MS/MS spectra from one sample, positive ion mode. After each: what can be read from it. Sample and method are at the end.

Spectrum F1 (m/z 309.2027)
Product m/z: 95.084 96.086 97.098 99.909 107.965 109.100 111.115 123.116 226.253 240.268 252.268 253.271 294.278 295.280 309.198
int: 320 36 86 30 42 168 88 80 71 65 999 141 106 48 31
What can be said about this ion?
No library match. No formula scored well. Fragments with one fitting formula: 111.115 C8H15+, 97.098 C7H13+. tR 11.3 min.

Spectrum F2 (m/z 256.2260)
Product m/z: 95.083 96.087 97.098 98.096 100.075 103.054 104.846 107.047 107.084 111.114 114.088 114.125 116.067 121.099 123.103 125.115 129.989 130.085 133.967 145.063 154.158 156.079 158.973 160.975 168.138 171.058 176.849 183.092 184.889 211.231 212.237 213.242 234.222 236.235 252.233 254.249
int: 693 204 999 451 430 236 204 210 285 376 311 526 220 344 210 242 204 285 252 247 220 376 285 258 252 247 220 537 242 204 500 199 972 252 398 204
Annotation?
Best ion formula, uncertain: C15H30NO2+. Some main peaks are unassigned, so the spectrum may be mixed. tR 11.3 min.

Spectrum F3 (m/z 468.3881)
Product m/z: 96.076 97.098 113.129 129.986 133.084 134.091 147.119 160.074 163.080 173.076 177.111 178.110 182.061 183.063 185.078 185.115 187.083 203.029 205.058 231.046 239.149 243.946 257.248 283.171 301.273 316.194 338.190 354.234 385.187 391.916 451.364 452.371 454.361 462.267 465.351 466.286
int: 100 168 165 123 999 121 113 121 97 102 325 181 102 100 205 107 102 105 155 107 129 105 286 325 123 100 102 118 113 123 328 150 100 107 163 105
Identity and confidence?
Likely formula C24H50O7 ([M+NH4]+, ion C24H54NO7+). tR 11.6 min.

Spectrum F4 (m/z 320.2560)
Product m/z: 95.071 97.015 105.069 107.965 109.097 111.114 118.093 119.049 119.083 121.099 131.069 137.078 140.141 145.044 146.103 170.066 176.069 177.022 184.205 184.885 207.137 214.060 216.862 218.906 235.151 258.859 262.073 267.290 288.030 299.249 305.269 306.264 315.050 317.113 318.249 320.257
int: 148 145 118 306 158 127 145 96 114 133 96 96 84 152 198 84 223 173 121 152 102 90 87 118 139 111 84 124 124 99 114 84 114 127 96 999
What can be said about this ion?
Ion formula C18H35NNaO2+; adduct and structure open. This ion alone may not settle the call. tR 11.9 min.

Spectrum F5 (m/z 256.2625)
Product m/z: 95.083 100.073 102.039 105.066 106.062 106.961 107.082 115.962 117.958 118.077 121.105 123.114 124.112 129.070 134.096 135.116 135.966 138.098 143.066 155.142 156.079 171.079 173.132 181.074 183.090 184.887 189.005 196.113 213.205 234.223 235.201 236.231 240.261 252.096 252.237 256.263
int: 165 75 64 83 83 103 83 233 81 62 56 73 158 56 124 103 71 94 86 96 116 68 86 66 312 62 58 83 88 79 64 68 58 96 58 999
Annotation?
Best ion formula, uncertain: C16H34NO+. A better scan would help confirm this. tR 11.9 min.

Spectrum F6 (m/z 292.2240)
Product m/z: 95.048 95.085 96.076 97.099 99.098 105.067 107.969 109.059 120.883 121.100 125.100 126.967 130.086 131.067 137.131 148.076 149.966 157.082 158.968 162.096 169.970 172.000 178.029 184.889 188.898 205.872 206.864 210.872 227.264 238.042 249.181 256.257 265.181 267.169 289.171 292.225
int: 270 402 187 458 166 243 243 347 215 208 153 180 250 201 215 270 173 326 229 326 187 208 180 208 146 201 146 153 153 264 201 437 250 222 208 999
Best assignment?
Ion formula C16H31NNaO2+; adduct and structure open. This ion alone may not settle the call. Some main peaks are unassigned, so the spectrum may be mixed. tR 12.1 min.

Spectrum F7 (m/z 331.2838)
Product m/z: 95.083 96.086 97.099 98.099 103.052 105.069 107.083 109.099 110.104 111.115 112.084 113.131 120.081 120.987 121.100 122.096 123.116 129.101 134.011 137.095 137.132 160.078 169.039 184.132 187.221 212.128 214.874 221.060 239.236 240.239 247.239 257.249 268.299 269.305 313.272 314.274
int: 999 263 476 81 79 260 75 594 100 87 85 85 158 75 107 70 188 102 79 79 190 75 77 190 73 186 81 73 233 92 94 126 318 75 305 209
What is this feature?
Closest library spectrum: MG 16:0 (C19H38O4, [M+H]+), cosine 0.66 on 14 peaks; too weak to name it. Tentative formulas, best first: C19H39O4+ (57% of fragment height). The first would be C19H38O4 as [M+H]+. Mass differences fit H2O to 313.272. Fragments with one fitting formula: 123.116 C9H15+, 111.115 C8H15+, 97.099 C7H13+. tR 12.5 min.

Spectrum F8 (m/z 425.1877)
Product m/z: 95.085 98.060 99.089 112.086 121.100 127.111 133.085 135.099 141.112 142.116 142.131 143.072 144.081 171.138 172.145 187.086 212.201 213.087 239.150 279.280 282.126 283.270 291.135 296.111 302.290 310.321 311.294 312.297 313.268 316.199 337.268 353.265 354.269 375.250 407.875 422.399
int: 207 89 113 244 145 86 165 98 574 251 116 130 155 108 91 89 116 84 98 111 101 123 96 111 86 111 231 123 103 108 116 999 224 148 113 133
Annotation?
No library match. No formula scored well. Fragments with one fitting formula: 135.099 C6H15O3+, 121.100 C9H13+, 99.089 C5H11N2+. tR 12.5 min.

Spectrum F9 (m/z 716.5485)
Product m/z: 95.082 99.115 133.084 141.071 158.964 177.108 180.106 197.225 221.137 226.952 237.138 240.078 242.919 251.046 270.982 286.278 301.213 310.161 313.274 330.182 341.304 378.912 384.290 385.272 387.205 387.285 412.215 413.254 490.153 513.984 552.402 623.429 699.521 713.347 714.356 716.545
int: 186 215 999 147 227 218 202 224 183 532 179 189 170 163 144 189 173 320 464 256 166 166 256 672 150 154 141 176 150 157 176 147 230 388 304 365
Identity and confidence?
Best ion formula, uncertain: C36H78NO12+. tR 12.7 min.

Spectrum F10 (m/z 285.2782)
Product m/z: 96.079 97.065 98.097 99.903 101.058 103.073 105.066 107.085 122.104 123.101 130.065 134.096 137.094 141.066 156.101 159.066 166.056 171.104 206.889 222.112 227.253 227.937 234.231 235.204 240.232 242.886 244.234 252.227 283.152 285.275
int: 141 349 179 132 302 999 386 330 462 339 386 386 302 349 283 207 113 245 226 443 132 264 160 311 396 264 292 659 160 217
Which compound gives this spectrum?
Best ion formula, uncertain: C18H37O2+. Some main peaks are unassigned, so the spectrum may be mixed. tR 13.7 min.

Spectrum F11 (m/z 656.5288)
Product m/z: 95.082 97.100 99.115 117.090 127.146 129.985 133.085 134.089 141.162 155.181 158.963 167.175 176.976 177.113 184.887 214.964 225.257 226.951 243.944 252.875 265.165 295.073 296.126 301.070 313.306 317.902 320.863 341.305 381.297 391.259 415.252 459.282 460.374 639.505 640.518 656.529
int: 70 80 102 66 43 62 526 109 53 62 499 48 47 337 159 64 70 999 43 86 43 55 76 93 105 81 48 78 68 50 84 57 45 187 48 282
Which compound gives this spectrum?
Best ion formula, uncertain: C34H74NO10+. Some main peaks are unassigned, so the spectrum may be mixed. tR 13.8 min.

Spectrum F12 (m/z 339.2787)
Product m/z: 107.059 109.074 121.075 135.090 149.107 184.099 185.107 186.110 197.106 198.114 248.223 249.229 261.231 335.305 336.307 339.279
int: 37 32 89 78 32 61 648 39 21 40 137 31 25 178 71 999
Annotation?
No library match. Tentative formulas, best first: C23H35N2+ (71% of fragment height). tR 14.1 min.

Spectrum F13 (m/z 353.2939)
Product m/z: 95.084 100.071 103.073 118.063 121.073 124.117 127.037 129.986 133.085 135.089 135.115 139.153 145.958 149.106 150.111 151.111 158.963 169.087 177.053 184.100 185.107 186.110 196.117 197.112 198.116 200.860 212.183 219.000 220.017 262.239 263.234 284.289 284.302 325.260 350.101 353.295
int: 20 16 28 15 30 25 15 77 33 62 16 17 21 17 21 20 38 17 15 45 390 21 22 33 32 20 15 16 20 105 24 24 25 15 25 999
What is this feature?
Tentatively 4-dodecyl-2,3-dihydro-1H-cyclopenta[b]quinolin-9-imine, CCCCCCCCCCCCn1c2c(c(=N)c3ccccc31)CCC2 or a related isomer (C24H36N2, [M+H]+). Confidence 0.68. tR 14.7 min.
Chance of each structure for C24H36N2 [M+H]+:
- 4-dodecyl-2,3-dihydro-1H-cyclopenta[b]quinolin-9-imine, CCCCCCCCCCCCn1c2c(c(=N)c3ccccc31)CCC2, p=0.68
- none of these, p=0.32

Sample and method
Organism or sample type: Xenorhabdus
Acquired on: impact
Study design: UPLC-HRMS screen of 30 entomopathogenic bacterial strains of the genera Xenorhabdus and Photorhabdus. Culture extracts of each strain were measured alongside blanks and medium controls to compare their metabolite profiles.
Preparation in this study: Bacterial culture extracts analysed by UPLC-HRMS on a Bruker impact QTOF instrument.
Study: Xenorhabdus Photorhabdus GoetheUni
Tags: Xenorhabdus, Photorhabus
Accession: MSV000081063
